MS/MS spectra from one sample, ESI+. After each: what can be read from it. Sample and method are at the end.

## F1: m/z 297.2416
[79.0547 | 13 "C6H7+"; 81.0704 | 82 "C6H9+"; 83.0860 | 72 "C6H11+"; 85.0652 | 11 "C5H9O+"; 85.1016 | 13 "C6H13+"; 93.0703 | 29 "C7H9+"; 95.0859 | 100 "C7H11+"; 97.0652 | 11 "C6H9O+"; 97.1015 | 63 "C7H13+"; 99.0808 | 26 "C6H11O+"; 107.0857 | 32 "C8H11+"; 109.1014 | 64 "C8H13+"; 111.1170 | 30 "C8H15+"; 119.0856 | 11 "C9H11+"; 121.1012 | 52 "C9H13+"; 123.1169 | 35 "C9H15+"; 125.0961 | 13 "C8H13O+"; 133.1011 | 15 "C10H13+"; 135.1167 | 45 "C10H15+"; 137.1324 | 20 "C10H17+"; 147.1166 | 16 "C11H15+"; 149.1323 | 26 "C11H17+"; 151.1480 | 14 "C11H19+"; 153.1272 | 15 "C10H17O+"; 161.1322 | 13 "C12H17+"; 163.1478 | 17 "C12H19+"; 167.1426 | 14 "C11H19O+"; 183.1377 | 30 "C11H19O2+"; 233.2259 | 25 "C17H29+"; 243.2105 | 12 "C18H27+"; 245.2259 | 19; 251.2362 | 13 "C17H31O+"; 261.2209 | 15 "C18H29O+"; 263.2365 | 22; 279.2315 | 33 "C18H31O2+"; 281.2470 | 10]
Ion formula C18H33O3+; adduct and structure open. A better scan would help confirm this. Confidence 0.97. Elutes at 5.5 min.

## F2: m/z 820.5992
[81.0705 | 1; 83.0860 | 2; 85.1017 | 16 "C6H13+"; 86.1050 | 1; 87.0445 | 15 "C4H7O2+"; 89.0601 | 100 "C4H9O2+"; 90.0634 | 4; 95.0857 | 1; 97.1015 | 4 "C7H13+"; 99.1171 | 2; 107.0704 | 2; 109.1014 | 1; 111.1170 | 3; 113.0598 | 1; 113.1325 | 1; 117.0911 | 12 "C6H13O2+"; 125.0959 | 1; 131.0703 | 4; 133.0859 | 54 "C6H13O3+"; 134.0890 | 3; 161.1171 | 3; 169.1947 | 2; 175.0964 | 3; 177.1119 | 18 "C8H17O4+"; 178.1153 | 2; 184.0732 | 4; 213.2211 | 2; 221.1378 | 3; 227.1272 | 1; 257.2470 | 6 "C16H33O2+"; 283.1750 | 1; 301.2734 | 4; 309.2780 | 2; 447.3468 | 3; 803.5712 | 2; 820.6047 | 3 "C40H86NO15+ (precursor)"]
[M+NH4]+ of C40H82O15; a weak lead is CCCCCCCCCCCCOCCOCCOCCOCCOCCOCCOCCOCCOCCOCCOCCOCCOCCOCCO or something close to it. Likely class: Organooxygen compounds. Confidence 0.55. Elutes at 5.5 min.
Candidates for C40H82O15 [M+NH4]+, with the chance of each: 0.55 CCCCCCCCCCCCOCCOCCOCCOCCOCCOCCOCCOCCOCCOCCOCCOCCOCCOCCO | 0.45 other

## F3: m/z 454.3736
[83.0861 | 2; 85.1017 | 19 "C6H13+"; 86.1050 | 1; 87.0445 | 2; 89.0602 | 100 "C4H9O2+"; 90.0635 | 5; 97.1015 | 3; 99.1172 | 3; 107.0705 | 1; 113.1325 | 2; 117.0911 | 3; 133.0859 | 54 "C6H13O3+"; 134.0892 | 4; 151.0962 | 1; 155.1792 | 3; 177.1120 | 17 "C8H17O4+"; 178.1155 | 2; 195.1226 | 2; 199.2054 | 2; 221.1382 | 2; 228.1590 | 1; 239.1488 | 3; 243.2317 | 7 "C15H31O2+"; 244.2348 | 1; 283.1746 | 16 "C12H27O7+"; 284.1782 | 3; 287.2577 | 3; 393.3203 | 1; 437.3469 | 18 "C23H49O7+"; 438.3499 | 6; 447.3469 | 1]
[M+NH4]+ of C23H48O7; a weak lead is CCCCCCCCCCCOCCOCCOCCOCCOCCOCCO or something close to it. Likely class: Organooxygen compounds. Confidence 0.66. Elutes at 5.4 min.
Candidates for C23H48O7 [M+NH4]+, with the chance of each: 0.66 CCCCCCCCCCCOCCOCCOCCOCCOCCOCCO | 0.34 other

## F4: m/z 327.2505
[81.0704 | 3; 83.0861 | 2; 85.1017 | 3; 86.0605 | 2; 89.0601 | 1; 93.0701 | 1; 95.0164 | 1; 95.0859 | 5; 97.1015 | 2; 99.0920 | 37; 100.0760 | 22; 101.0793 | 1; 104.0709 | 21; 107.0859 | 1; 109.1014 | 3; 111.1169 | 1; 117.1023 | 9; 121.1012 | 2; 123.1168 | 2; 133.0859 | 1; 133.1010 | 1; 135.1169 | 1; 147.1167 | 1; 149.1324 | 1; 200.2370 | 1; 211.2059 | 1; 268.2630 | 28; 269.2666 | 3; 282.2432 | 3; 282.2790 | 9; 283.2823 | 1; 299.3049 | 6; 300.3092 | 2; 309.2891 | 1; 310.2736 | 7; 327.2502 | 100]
Ion formula C17H36NaO4+; adduct and structure open. Another ion of the same compound would help confirm this. Elutes at 5.4 min.

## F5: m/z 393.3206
[81.0705 | 1; 83.0860 | 2; 85.1017 | 20 "C6H13+"; 86.1050 | 2; 87.0445 | 2; 89.0602 | 100; 90.0634 | 5; 95.0860 | 1; 97.1016 | 3; 99.1172 | 3; 107.0704 | 2; 111.1170 | 1; 113.1327 | 1; 117.0911 | 2; 133.0859 | 47; 134.0892 | 3; 149.0232 | 2; 151.0964 | 3; 155.1792 | 1; 163.0965 | 1; 177.1119 | 8; 178.1155 | 1; 195.1224 | 4 "C8H19O5+"; 199.2057 | 1; 227.2002 | 15; 228.2036 | 1; 239.1486 | 11 "C10H23O6+"; 240.1523 | 2; 243.2314 | 2; 349.2950 | 3; 393.3175 | 3 "C21H45O6+ (precursor)"]
[M+H]+ of C21H44O6; a weak lead is 2-[2-[2-[2-(2-undecoxyethoxy)ethoxy]ethoxy]ethoxy]ethanol, CCCCCCCCCCCOCCOCCOCCOCCOCCO or something close to it. Likely class: Organooxygen compounds. Confidence 0.51. Elutes at 5.4 min.
Candidates for C21H44O6 [M+H]+, with the chance of each: 0.51 2-[2-[2-[2-(2-undecoxyethoxy)ethoxy]ethoxy]ethoxy]ethanol, CCCCCCCCCCCOCCOCCOCCOCCOCCO | 0.04 CCCCCCCCC(C)COCCOCCOCCOCCOCCO | 0.03 CCCCCCCC(C)CCOCCOCCOCCOCCOCCO | 0.03 CCCCCCC(C)CCCOCCOCCOCCOCCOCCO | 0.39 other

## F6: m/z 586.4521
[83.0860 | 2; 85.1017 | 20 "C6H13+"; 86.1049 | 1; 87.0445 | 7 "C4H7O2+"; 89.0602 | 100 "C4H9O2+"; 90.0634 | 5; 97.1015 | 5 "C7H13+"; 99.1171 | 3; 107.0706 | 1; 109.1014 | 1; 113.1325 | 1; 117.0911 | 7 "C6H13O2+"; 125.0961 | 2; 131.0703 | 2; 133.0859 | 58 "C6H13O3+"; 134.0892 | 4; 155.1792 | 4; 161.1169 | 1; 175.0965 | 2; 177.1119 | 20 "C8H17O4+"; 178.1152 | 2; 189.1121 | 2; 199.2054 | 2; 221.1380 | 4; 227.1273 | 3; 243.2315 | 7 "C15H31O2+"; 244.2348 | 1; 283.1754 | 1; 287.2575 | 5 "C17H35O3+"; 327.2014 | 1; 399.2368 | 1; 415.2537 | 4 "C18H39O10+"; 447.3470 | 2; 569.4249 | 7 "C29H61O10+"; 570.4286 | 3; 586.4526 | 3 "C29H64NO10+ (precursor)"]
[M+NH4]+ of C29H60O10; a weak lead is CCCCCCCCCCCOCCOCCOCCOCCOCCOCCOCCOCCOCCO or something close to it. Likely class: Organooxygen compounds. Confidence 0.60. Elutes at 5.4 min.
Candidates for C29H60O10 [M+NH4]+, with the chance of each: 0.60 CCCCCCCCCCCOCCOCCOCCOCCOCCOCCOCCOCCOCCO | 0.40 other

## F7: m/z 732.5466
[83.0861 | 2; 85.1017 | 16 "C6H13+"; 86.1049 | 1; 87.0445 | 11 "C4H7O2+"; 89.0601 | 100 "C4H9O2+"; 90.0634 | 4; 97.1015 | 5 "C7H13+"; 99.1171 | 3; 107.0706 | 1; 111.1170 | 3; 113.1326 | 1; 117.0911 | 10 "C6H13O2+"; 125.0959 | 1; 131.0702 | 4; 133.0859 | 55 "C6H13O3+"; 134.0891 | 3; 135.1012 | 1; 161.1171 | 2; 169.1948 | 2; 175.0966 | 2; 177.1119 | 19 "C8H17O4+"; 178.1156 | 2; 213.2211 | 2; 221.1379 | 4 "C10H21O5+"; 227.1272 | 2; 257.2470 | 7 "C16H33O2+"; 258.2506 | 1; 283.1749 | 2; 301.2731 | 3; 447.3470 | 2; 715.5214 | 2; 716.5222 | 1; 732.5488 | 3 "C36H78NO13+ (precursor)"]
[M+NH4]+ of C36H74O13; a weak lead is CCCCCCCCCCCCOCCOCCOCCOCCOCCOCCOCCOCCOCCOCCOCCOCCO or something close to it. Likely class: Organooxygen compounds. Confidence 0.55. Elutes at 5.5 min.
Candidates for C36H74O13 [M+NH4]+, with the chance of each: 0.55 CCCCCCCCCCCCOCCOCCOCCOCCOCCOCCOCCOCCOCCOCCOCCOCCO | 0.45 other

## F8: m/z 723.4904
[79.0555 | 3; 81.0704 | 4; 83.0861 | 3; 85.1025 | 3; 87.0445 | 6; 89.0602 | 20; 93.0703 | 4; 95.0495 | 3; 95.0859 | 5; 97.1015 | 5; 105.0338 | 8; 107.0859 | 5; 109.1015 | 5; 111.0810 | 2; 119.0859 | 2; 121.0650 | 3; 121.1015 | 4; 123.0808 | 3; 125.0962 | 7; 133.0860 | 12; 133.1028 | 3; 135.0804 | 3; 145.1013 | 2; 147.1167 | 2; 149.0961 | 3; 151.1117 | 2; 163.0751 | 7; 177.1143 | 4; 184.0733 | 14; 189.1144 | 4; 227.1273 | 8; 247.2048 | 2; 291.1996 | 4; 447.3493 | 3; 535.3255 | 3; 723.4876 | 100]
Candidate ion formulas, none certain: C36H72N2O10P+ 0.39. Low-mass fragments fit 151.1117 C10H15O+, 149.0961 C10H13O+, 147.1167 C11H15+, 145.1013 C11H13+, 135.0804 C9H11O+, 133.0860 C6H13O3+, 125.0962 C8H13O+, 123.0808 C8H11O+, 121.1015 C9H13+, 121.0650 C8H9O+, 119.0859 C9H11+, 111.0810 C7H11O+, 109.1015 C8H13+, 107.0859 C8H11+, 97.1015 C7H13+, 95.0859 C7H11+, 95.0495 C6H7O+, 93.0703 C7H9+, 89.0602 C4H9O2+, 87.0445 C4H7O2+, 83.0861 C6H11+, 81.0704 C6H9+. Elutes at 5.4 min.

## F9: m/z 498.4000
[83.0861 | 2; 85.1017 | 20 "C6H13+"; 86.1051 | 2; 87.0445 | 4; 89.0602 | 100 "C4H9O2+"; 90.0634 | 5; 95.0861 | 1; 97.1015 | 4; 99.1171 | 3; 107.0705 | 1; 113.1327 | 1; 117.0911 | 5 "C6H13O2+"; 131.0704 | 1; 133.0859 | 58 "C6H13O3+"; 134.0892 | 4; 155.1793 | 3; 177.1120 | 18 "C8H17O4+"; 178.1152 | 2; 195.1231 | 1; 199.2056 | 2; 221.1381 | 3; 239.1487 | 2; 243.2316 | 7 "C15H31O2+"; 244.2351 | 1; 283.1748 | 3; 287.2576 | 4; 327.2008 | 10 "C14H31O8+"; 328.2043 | 2; 437.3456 | 1; 447.3468 | 1; 481.3731 | 14 "C25H53O8+"; 482.3768 | 5; 498.4002 | 1 "C25H56NO8+ (precursor)"]
[M+NH4]+ of C25H52O8; a weak lead is CCCCCCCCCCCOCCOCCOCCOCCOCCOCCOCCO or something close to it. Likely class: Organooxygen compounds. Confidence 0.56. Elutes at 5.4 min.
Candidates for C25H52O8 [M+NH4]+, with the chance of each: 0.56 CCCCCCCCCCCOCCOCCOCCOCCOCCOCCOCCO | 0.44 other

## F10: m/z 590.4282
[85.1017 | 19 "C6H13+"; 87.0445 | 12 "C4H7O2+"; 89.0602 | 100; 90.0634 | 4; 93.0703 | 4 "C7H9+"; 95.0859 | 4; 97.1015 | 4 "C7H13+"; 107.0857 | 4 "C8H11+"; 109.1013 | 3; 121.0648 | 17 "C8H9O+"; 125.0961 | 4; 131.0702 | 5 "C6H11O3+"; 133.0859 | 73; 134.0891 | 4; 147.0802 | 7 "C10H11O+"; 149.0959 | 5 "C10H13O+"; 163.1117 | 3; 165.0909 | 13 "C10H13O2+"; 177.1120 | 22; 189.1123 | 4; 209.1168 | 6 "C12H17O3+"; 221.1376 | 4; 227.1269 | 4 "C12H19O4+"; 247.2052 | 18 "C17H27O+"; 248.2086 | 4; 291.2313 | 24 "C19H31O2+"; 292.2343 | 6; 327.2006 | 4 "C14H31O8+"; 335.2578 | 4; 447.2585 | 6 "C22H39O9+"; 447.3465 | 4 "C28H47O4+"; 495.3884 | 15 "C26H55O8+"; 512.4155 | 5; 573.4000 | 11 "C31H57O9+"; 574.4023 | 5; 590.4351 | 3]
[M+NH4]+ of C31H56O9; a weak lead is CCCCCCCCCc1ccc(OCCOCCOCCOCCOCCOCCOCCOCCO)cc1 or something close to it. Likely class: Phenol ethers. Confidence 0.51. Elutes at 5.4 min.
Candidates for C31H56O9 [M+NH4]+, with the chance of each: 0.34 CCCCCCCCCc1ccc(OCCOCCOCCOCCOCCOCCOCCOCCO)cc1 | 0.07 CCCCCCCCCc1ccccc1OCCOCCOCCOCCOCCOCCOCCOCCO | 0.04 CCCCCCC(C)(C)c1ccc(OCCOCCOCCOCCOCCOCCOCCOCCO)cc1 | 0.55 other

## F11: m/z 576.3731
[79.0548 | 4 "C6H7+"; 81.0704 | 6 "C6H9+"; 83.0860 | 10 "C6H11+"; 87.0445 | 3; 89.0602 | 13 "C4H9O2+"; 93.0702 | 4 "C7H9+"; 95.0860 | 4 "C7H11+"; 97.1015 | 34 "C7H13+"; 98.1048 | 3; 107.0858 | 12 "C8H11+"; 109.1014 | 9 "C8H13+"; 121.1013 | 3; 125.0961 | 57 "C8H13O+"; 126.0994 | 6; 127.1117 | 17 "C8H15O+"; 133.0859 | 7 "C6H13O3+"; 135.0804 | 7 "C9H11O+"; 143.1067 | 5 "C8H15O2+"; 153.0907 | 8 "C9H13O2+"; 171.1013 | 14 "C9H15O3+"; 189.1119 | 61 "C9H17O4+"; 190.1154 | 7; 201.1481 | 4 "C11H21O3+"; 227.1274 | 100 "C12H19O4+"; 228.1309 | 15; 245.1377 | 8 "C12H21O5+"; 353.2328 | 3; 371.2423 | 63 "C20H35O6+"; 372.2455 | 17; 397.2216 | 39; 398.2247 | 10; 415.2322 | 27 "C21H35O8+"; 416.2353 | 8; 447.3460 | 3; 541.3362 | 28 "C29H49O9+"; 542.3394 | 11]
Ion formula probably C29H54NO10+. Elutes at 5.4 min.

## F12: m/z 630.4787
[83.0860 | 2; 85.1016 | 20 "C6H13+"; 86.1050 | 1; 87.0445 | 9 "C4H7O2+"; 89.0601 | 100 "C4H9O2+"; 90.0634 | 5; 95.0860 | 1; 97.1015 | 4 "C7H13+"; 99.1171 | 4; 107.0706 | 1; 107.0857 | 1; 109.1014 | 1; 111.1172 | 1; 117.0912 | 8 "C6H13O2+"; 125.0960 | 2; 131.0703 | 3; 133.0859 | 56 "C6H13O3+"; 134.0892 | 4; 155.1792 | 3; 161.1172 | 2; 175.0963 | 2; 177.1119 | 18 "C8H17O4+"; 178.1156 | 2; 189.1121 | 2; 199.2052 | 2; 221.1379 | 4; 227.1273 | 2; 243.2314 | 7 "C15H31O2+"; 244.2343 | 1; 283.1762 | 1; 287.2577 | 5 "C17H35O3+"; 447.3470 | 2; 459.2787 | 2; 613.4521 | 5 "C31H65O11+"; 614.4545 | 2; 630.4802 | 3 "C31H68NO11+ (precursor)"]
[M+NH4]+ of C31H64O11; a weak lead is CCCCCCCCCCCOCCOCCOCCOCCOCCOCCOCCOCCOCCOCCO or something close to it. Likely class: Organooxygen compounds. Confidence 0.57. Elutes at 5.4 min.
Candidates for C31H64O11 [M+NH4]+, with the chance of each: 0.57 CCCCCCCCCCCOCCOCCOCCOCCOCCOCCOCCOCCOCCOCCO | 0.43 other

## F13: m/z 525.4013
[81.0704 | 3; 83.0861 | 3; 85.1017 | 15 "C6H13+"; 87.0445 | 5 "C4H7O2+"; 89.0602 | 84 "C4H9O2+"; 90.0634 | 4; 93.0703 | 2; 95.0859 | 4 "C7H11+"; 97.1016 | 5 "C7H13+"; 99.1171 | 2; 103.0393 | 2; 107.0705 | 2; 107.0859 | 3; 109.1014 | 3; 117.0912 | 4 "C6H13O2+"; 121.1014 | 2; 125.0962 | 3; 131.0702 | 2; 133.0859 | 45 "C6H13O3+"; 134.0893 | 3; 135.0805 | 1; 135.1167 | 2; 155.1793 | 2; 177.1120 | 11 "C8H17O4+"; 189.1118 | 2; 221.1367 | 1; 227.1276 | 2; 227.2003 | 100 "C14H27O2+"; 228.2037 | 11; 243.2316 | 3; 245.1373 | 2; 287.2570 | 2; 327.2010 | 3; 447.3467 | 3; 481.3739 | 4; 509.3704 | 2]
Ion C27H57O9+, likely [M+H]+ of C27H56O9; structure open. Likely class: Organooxygen compounds. Confidence 0.76. Elutes at 5.4 min.
Candidates for C27H56O9 [M+H]+, with the chance of each: 0.28 CCCCCCCCCCCOCCOCCOCCOCCOCCOCCOCCOCCO | 0.72 other

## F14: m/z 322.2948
[79.0547 | 6 "C6H7+"; 81.0704 | 28 "C6H9+"; 83.0860 | 31 "C6H11+"; 85.1016 | 39 "C6H13+"; 89.0601 | 100; 93.0702 | 14 "C7H9+"; 95.0859 | 32 "C7H11+"; 97.0651 | 12 "C6H9O+"; 97.1015 | 29 "C7H13+"; 107.0704 | 6 "C4H11O3+"; 107.0858 | 20 "C8H11+"; 109.1014 | 21 "C8H13+"; 111.0807 | 11 "C7H11O+"; 111.1170 | 13 "C8H15+"; 121.1013 | 26 "C9H13+"; 123.1169 | 12 "C9H15+"; 125.0960 | 15 "C8H13O+"; 129.0910 | 7 "C7H13O2+"; 133.0858 | 27; 135.1167 | 27 "C10H15+"; 139.1116 | 15 "C9H15O+"; 149.1323 | 26 "C11H17+"; 151.0963 | 81 "C6H15O4+"; 153.1272 | 13 "C10H17O+"; 163.1478 | 20 "C12H19+"; 167.1429 | 12 "C11H19O+"; 177.1635 | 12 "C13H21+"; 181.1585 | 7; 191.1790 | 10 "C14H23+"; 195.1743 | 7; 247.2416 | 44; 265.2521 | 39; 277.2151 | 6; 283.2627 | 13; 305.2719 | 16; 306.2754 | 6]
Ion formula probably C17H40NO4+. Confidence 0.58. Elutes at 5.5 min.

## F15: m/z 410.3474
[83.0861 | 2; 85.1017 | 21 "C6H13+"; 86.1048 | 1; 87.0444 | 2; 89.0602 | 100; 90.0634 | 5; 97.1016 | 4; 99.1172 | 3; 107.0706 | 2; 113.1327 | 1; 117.0912 | 2; 133.0859 | 57; 134.0892 | 5; 151.0962 | 4; 155.1794 | 3; 177.1120 | 12; 178.1155 | 1; 195.1225 | 4; 199.2058 | 2; 221.1380 | 1; 239.1486 | 26 "C10H23O6+"; 240.1520 | 4; 243.2316 | 5; 244.2353 | 1; 287.2575 | 2; 349.2941 | 1; 393.3203 | 29 "C21H45O6+"; 394.3240 | 9]
[M+NH4]+ of C21H44O6; a weak lead is 2-[2-[2-[2-(2-undecoxyethoxy)ethoxy]ethoxy]ethoxy]ethanol, CCCCCCCCCCCOCCOCCOCCOCCOCCO or something close to it. Likely class: Organooxygen compounds. Confidence 0.66. Elutes at 5.4 min.
Candidates for C21H44O6 [M+NH4]+, with the chance of each: 0.66 2-[2-[2-[2-(2-undecoxyethoxy)ethoxy]ethoxy]ethoxy]ethanol, CCCCCCCCCCCOCCOCCOCCOCCOCCO | 0.05 CC(C)CCCCCCCCOCCOCCOCCOCCOCCO | 0.29 other

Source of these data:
Source given for the study: environmental samples
Instrument: Q Exactive
Preparation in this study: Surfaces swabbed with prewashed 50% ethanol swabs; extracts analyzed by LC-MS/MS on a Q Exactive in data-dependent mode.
Material: surface swab
Extract: 50% ethanol swab
Setting: roommates apartment
Data set: MS Human Habitat Group 4
MassIVE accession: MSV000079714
